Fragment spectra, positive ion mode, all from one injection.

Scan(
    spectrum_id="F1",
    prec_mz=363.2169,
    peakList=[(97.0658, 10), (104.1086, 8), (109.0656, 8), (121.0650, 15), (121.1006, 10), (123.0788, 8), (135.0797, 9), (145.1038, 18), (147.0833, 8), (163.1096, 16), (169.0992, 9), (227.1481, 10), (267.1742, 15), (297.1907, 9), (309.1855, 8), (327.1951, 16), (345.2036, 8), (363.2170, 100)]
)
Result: The ion is C21H31O5+. RT 264 s.

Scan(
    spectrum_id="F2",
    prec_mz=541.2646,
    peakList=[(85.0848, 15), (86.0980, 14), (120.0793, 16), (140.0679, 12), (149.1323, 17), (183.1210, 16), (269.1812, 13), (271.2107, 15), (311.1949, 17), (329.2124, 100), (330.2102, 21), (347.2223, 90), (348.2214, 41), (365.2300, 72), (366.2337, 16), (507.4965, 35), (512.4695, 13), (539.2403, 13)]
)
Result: Low-mass fragments fit 149.1323 C11H17+. RT 266 s.

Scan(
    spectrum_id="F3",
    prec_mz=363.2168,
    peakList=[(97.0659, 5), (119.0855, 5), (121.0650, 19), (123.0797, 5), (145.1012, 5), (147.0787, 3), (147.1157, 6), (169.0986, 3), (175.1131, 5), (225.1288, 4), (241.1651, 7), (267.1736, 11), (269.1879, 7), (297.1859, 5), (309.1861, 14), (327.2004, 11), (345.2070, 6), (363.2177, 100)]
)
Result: Likely Hydrocortisone, CC12CCC(=O)C=C1CCC1C2C(O)CC2(C)C1CCC2(O)C(=O)CO or a close isomer (C21H30O5, [M+H]+). RT 265 s.

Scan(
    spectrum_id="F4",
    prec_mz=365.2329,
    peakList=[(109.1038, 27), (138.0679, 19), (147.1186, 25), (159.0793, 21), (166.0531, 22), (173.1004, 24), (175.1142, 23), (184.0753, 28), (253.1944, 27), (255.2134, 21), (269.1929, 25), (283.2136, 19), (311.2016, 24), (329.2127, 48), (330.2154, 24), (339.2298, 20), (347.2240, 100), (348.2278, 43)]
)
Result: Likely formula C21H32O5 ([M+H]+, ion C21H33O5+). Some main peaks are unassigned, so the spectrum may be mixed. RT 258 s.

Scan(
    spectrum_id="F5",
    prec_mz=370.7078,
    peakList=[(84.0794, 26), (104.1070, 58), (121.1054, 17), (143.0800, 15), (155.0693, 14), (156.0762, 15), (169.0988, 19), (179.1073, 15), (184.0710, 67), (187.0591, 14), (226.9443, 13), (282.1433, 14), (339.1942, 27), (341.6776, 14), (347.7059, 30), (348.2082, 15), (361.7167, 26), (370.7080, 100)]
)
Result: Low-mass fragments fit 156.0762 C6H10N3O2+, 104.1070 C5H14NO+. Possible markers: 104.1070 (choline). RT 255 s.

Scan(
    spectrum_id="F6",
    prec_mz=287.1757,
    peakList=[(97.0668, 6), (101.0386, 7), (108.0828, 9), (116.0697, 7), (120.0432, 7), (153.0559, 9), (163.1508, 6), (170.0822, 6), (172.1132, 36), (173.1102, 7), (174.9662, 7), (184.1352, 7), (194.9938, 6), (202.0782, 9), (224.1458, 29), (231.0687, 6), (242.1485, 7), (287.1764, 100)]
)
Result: Best ion formula, uncertain: C17H23N2O2+. RT 271 s.

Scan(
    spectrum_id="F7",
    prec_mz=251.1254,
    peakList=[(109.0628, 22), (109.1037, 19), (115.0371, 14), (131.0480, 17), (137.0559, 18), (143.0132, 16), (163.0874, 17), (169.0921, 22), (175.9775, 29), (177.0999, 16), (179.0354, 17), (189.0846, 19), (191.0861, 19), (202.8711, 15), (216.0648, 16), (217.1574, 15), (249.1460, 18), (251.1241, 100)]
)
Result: Best ion formula, uncertain: C12H20NaO4+. Some main peaks are unassigned, so the spectrum may be mixed. RT 265 s.

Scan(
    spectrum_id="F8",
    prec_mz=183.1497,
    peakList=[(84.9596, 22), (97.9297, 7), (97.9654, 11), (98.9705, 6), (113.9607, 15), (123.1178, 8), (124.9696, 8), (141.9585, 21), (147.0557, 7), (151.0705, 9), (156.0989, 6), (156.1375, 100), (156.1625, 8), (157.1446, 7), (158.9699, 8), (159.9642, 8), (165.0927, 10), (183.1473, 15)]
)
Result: Likely formula C10H18N2O ([M+H]+, ion C10H19N2O+). This scan alone may not settle the call. Estimated probability 0.86. RT 274 s.
Annotated peaks: 123.1178 = C9H15+; 156.1375 = C9H18NO+; 183.1473 = C10H19N2O+ precursor

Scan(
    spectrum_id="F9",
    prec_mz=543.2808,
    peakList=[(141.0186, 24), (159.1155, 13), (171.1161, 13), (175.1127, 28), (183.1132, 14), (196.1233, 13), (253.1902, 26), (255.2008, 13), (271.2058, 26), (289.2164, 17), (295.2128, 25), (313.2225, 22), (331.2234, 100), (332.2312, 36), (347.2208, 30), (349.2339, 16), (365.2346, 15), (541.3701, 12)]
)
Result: The ion is C27H43O11+. This scan alone may not settle the call. RT 255 s.

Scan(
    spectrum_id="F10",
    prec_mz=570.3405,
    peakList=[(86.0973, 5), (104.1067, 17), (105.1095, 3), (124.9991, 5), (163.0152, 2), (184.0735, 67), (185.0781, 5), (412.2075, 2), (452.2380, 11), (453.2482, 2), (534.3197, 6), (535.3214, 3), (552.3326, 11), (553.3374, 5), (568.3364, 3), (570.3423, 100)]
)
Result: Tentatively the lipid LPC 18:1;O3 (C26H52NO10P, [M+H]+). Estimated probability 0.91. RT 261 s.
Annotated peaks: 86.0973 = C5H12N+; 104.1067 = C5H14NO+; 124.9991 = C2H6O4P+; 534.3197 = C26H49NO8P+; 570.3423 = C26H53NO10P+ precursor

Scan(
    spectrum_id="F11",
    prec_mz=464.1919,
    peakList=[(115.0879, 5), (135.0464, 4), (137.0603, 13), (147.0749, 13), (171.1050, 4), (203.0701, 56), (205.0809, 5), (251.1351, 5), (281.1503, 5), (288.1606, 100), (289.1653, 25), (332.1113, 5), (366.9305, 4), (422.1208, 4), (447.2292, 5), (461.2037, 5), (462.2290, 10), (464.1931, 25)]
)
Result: Best ion formula, uncertain: C23H30NO9+. Estimated probability 0.80. RT 257 s.
Annotated peaks: 137.0603 = C8H9O2+; 203.0701 = C12H11O3+; 288.1606 = C17H22NO3+; 464.1931 = C23H30NO9+ precursor

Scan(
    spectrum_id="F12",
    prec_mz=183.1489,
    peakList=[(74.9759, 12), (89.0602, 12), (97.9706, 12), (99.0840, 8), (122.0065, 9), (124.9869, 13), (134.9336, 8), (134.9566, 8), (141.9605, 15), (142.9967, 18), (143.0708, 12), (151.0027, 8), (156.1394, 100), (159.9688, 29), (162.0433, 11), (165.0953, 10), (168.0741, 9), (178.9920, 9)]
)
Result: The ion is C10H19N2O+. This scan alone may not settle the call. Some main peaks are unassigned, so the spectrum may be mixed. RT 271 s.

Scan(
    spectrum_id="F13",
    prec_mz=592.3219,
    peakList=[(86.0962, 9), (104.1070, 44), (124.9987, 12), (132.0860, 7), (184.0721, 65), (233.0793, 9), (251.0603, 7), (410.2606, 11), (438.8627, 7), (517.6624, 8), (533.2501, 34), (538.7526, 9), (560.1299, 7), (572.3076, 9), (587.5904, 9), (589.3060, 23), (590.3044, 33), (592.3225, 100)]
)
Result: Likely formula C28H50NO10P ([M+H]+, ion C28H51NO10P+). This scan alone may not settle the call. Estimated probability 0.73. RT 264 s.
Structure candidates for C28H50NO10P [M+H]+, most likely first: 2-(prostaglandin H2)-glycero-3-phosphocholine, CCCCCC(O)C=CC1C2CC(OO2)C1CC=CCCCC(=O)OC(CO)COP(=O)([O-])OCC[N+](C)(C)C: 0.27; 2-(prostaglandin E2)-glycero-3-phosphocholine, CCCCCC(O)C=CC1C(O)CC(=O)C1CC=CCCCC(=O)OC(CO)COP(=O)([O-])OCC[N+](C)(C)C: 0.25; other: 0.48
Annotated peaks: 86.0962 = C5H12N+; 104.1070 = C5H14NO+; 233.0793 = C6H18O7P+; 533.2501 = C25H42O10P+; 592.3225 = C28H51NO10P+ precursor

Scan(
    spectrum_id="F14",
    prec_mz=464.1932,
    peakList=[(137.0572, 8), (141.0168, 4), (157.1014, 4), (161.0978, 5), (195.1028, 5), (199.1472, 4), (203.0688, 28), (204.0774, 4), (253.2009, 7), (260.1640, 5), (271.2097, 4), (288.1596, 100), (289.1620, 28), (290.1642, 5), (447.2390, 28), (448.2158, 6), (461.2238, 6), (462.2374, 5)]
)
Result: Best ion formula, uncertain: C23H30NO9+. This scan alone may not settle the call. Estimated probability 0.86. RT 267 s.
Annotated peaks: 157.1014 = C12H13+; 199.1472 = C15H19+; 260.1640 = C16H22NO2+; 288.1596 = C17H22NO3+

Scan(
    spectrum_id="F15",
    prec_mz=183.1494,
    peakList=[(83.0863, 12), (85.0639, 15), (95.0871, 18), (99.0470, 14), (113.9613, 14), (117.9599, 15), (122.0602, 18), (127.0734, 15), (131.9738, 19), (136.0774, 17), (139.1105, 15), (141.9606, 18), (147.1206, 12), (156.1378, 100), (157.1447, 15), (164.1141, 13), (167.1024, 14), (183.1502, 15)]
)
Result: Best ion formula, uncertain: C10H19N2O+. Some main peaks are unassigned, so the spectrum may be mixed. RT 266 s.

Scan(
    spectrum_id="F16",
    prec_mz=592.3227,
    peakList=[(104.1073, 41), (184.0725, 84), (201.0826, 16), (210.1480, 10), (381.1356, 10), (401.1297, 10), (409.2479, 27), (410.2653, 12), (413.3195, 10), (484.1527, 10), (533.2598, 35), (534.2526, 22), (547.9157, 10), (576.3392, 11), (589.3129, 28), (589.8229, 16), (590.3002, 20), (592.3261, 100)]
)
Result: Best ion formula, uncertain: C28H51NO10P+. This scan alone may not settle the call. RT 261 s.

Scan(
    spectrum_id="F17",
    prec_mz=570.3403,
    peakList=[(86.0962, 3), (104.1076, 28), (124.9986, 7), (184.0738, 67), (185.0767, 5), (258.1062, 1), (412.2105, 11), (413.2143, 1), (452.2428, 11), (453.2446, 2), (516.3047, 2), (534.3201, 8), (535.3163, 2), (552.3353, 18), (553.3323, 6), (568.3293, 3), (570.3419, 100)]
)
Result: Tentatively the lipid LPC 18:1;O3 (C26H52NO10P, [M+H]+). Estimated probability 0.92. RT 264 s.
Annotated peaks: 86.0962 = C5H12N+; 104.1076 = C5H14NO+; 412.2105 = C17H35NO8P+; 534.3201 = C26H49NO8P+; 570.3419 = C26H53NO10P+ precursor

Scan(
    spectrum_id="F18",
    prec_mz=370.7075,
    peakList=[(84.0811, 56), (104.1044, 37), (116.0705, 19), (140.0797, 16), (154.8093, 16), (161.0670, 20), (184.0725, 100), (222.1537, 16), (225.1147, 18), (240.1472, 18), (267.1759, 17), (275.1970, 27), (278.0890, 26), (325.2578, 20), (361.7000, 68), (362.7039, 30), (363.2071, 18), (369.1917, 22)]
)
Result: Low-mass fragments fit 116.0705 C5H10NO2+, 84.0811 C5H10N+. Possible markers: 84.0811 (lysine or pipecolate immonium). RT 260 s.

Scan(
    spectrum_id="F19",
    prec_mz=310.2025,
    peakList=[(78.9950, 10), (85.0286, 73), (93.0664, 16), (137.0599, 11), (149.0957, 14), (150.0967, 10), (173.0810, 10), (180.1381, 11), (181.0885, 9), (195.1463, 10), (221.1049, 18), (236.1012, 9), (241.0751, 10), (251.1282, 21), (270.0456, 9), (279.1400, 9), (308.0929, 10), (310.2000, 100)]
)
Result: The ion is C17H28NO4+. This scan alone may not settle the call. RT 263 s.

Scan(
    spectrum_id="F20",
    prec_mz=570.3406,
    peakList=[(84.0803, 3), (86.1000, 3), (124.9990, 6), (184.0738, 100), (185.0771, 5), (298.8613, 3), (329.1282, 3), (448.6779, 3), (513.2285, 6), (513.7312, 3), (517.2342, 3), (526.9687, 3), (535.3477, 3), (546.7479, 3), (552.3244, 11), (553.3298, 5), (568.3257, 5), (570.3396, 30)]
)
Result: Tentatively the lipid LPC 18:1;O3 (C26H52NO10P, [M+H]+). This scan alone may not settle the call. Estimated probability 0.89. RT 256 s.
Annotated peaks: 124.9990 = C2H6O4P+; 570.3396 = C26H53NO10P+ precursor

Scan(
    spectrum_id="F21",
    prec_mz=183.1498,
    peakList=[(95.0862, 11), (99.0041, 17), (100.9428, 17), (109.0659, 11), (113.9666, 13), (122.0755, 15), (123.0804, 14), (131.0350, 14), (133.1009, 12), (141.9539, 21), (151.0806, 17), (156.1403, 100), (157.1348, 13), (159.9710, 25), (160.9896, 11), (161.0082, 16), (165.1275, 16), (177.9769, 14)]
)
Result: The ion is C10H19N2O+. This scan alone may not settle the call. Some main peaks are unassigned, so the spectrum may be mixed. RT 272 s.

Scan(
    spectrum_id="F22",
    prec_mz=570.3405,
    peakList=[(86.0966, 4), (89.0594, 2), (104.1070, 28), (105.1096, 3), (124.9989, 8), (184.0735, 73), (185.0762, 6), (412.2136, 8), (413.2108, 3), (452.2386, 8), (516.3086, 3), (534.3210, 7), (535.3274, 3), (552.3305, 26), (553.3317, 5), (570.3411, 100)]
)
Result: Tentatively the lipid LPC 18:1;O3 (C26H52NO10P, [M+H]+). Estimated probability 0.92. RT 263 s.
Annotated peaks: 86.0966 = C5H12N+; 104.1070 = C5H14NO+; 124.9989 = C2H6O4P+; 534.3210 = C26H49NO8P+; 552.3305 = C26H51NO9P+; 570.3411 = C26H53NO10P+ precursor

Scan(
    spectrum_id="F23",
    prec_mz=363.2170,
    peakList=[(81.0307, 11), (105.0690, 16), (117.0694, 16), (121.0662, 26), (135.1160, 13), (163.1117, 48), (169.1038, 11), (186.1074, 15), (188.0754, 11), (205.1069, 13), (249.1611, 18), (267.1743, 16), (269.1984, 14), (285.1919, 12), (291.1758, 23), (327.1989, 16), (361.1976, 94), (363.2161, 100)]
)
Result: Best ion formula, uncertain: C21H31O5+. RT 267 s.

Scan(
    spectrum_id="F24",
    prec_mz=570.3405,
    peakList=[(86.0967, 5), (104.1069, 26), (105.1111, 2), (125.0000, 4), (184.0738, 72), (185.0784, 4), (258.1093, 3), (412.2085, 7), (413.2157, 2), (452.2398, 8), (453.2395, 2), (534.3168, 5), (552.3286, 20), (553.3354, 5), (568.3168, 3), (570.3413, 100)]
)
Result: Tentatively the lipid LPC 18:1;O3 (C26H52NO10P, [M+H]+). Estimated probability 0.92. RT 262 s.
Annotated peaks: 86.0967 = C5H12N+; 104.1069 = C5H14NO+; 125.0000 = C2H6O4P+; 258.1093 = C8H21NO6P+; 412.2085 = C17H35NO8P+; 452.2398 = C20H39NO8P+; 552.3286 = C26H51NO9P+; 570.3413 = C26H53NO10P+ precursor

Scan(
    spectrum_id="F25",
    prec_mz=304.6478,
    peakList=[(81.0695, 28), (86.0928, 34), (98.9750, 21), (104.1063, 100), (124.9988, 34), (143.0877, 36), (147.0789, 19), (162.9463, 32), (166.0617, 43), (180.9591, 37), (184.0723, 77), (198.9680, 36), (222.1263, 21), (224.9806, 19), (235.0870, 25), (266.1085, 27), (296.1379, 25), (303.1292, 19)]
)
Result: Low-mass fragments fit 104.1063 C5H14NO+, 81.0695 C6H9+. Possible markers: 104.1063 (choline). RT 264 s.

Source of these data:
Source: Homo sapiens
Acquired on: maXis 4G
Study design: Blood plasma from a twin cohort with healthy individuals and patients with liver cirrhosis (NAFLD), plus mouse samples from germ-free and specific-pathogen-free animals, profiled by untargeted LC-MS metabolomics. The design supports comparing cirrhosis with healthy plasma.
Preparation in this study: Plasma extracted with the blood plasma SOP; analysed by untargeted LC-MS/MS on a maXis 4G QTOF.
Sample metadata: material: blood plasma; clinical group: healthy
Data set: Nobel twin study blood plasma
Keywords: blood, serum, twins, NAFLD, Cirrhosis
